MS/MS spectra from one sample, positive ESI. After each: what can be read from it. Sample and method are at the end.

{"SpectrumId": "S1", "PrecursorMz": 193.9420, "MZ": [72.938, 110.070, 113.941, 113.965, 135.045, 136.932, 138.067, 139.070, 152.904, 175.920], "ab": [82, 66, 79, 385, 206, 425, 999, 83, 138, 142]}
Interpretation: Reads as inorganic or metal-containing ion. Retention time: 0.0 min.

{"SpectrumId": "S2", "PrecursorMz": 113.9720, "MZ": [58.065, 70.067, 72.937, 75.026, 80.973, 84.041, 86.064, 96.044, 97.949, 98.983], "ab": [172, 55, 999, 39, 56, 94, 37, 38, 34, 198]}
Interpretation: Reads as inorganic or metal-containing ion. Retention time: 0.3 min.

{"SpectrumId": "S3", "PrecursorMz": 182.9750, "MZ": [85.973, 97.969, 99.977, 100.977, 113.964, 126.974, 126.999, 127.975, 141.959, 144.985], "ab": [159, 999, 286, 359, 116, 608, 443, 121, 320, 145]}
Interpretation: Reads as inorganic or metal-containing ion. Retention time: 0.4 min.

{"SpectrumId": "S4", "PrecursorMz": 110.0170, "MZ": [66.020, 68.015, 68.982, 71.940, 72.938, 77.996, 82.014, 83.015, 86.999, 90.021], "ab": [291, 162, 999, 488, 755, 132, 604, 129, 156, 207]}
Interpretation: Reads as inorganic or metal-containing ion. Retention time: 0.4 min.

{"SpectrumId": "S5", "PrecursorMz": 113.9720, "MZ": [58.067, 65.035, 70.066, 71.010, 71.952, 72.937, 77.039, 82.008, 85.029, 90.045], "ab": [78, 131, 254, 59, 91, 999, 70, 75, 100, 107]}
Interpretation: Reads as inorganic or metal-containing ion. A better scan would help confirm this. Retention time: 1.5 min.

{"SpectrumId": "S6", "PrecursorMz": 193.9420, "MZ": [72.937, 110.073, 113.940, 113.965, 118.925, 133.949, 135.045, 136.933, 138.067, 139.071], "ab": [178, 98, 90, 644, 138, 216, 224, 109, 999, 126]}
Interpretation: Reads as inorganic or metal-containing ion. Retention time: 1.5 min.

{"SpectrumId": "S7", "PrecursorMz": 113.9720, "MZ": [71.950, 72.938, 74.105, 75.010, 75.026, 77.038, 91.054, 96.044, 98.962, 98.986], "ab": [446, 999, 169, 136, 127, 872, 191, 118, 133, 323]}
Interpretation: Reads as inorganic or metal-containing ion. A better scan would help confirm this. Retention time: 1.8 min.

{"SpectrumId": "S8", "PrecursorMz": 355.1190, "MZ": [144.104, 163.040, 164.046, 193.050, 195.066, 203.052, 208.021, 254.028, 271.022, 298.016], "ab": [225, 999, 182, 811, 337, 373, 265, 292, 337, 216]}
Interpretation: Tentative composition C20H19O6+. A better scan would help confirm this. Retention time: 2.2 min.
Peak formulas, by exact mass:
- 163.040 C9H7O3+
- 193.050 C10H9O4+
- 195.066 C10H11O4+

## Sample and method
Sample origin: Camellia sinensis
Sample: material: green tea
Data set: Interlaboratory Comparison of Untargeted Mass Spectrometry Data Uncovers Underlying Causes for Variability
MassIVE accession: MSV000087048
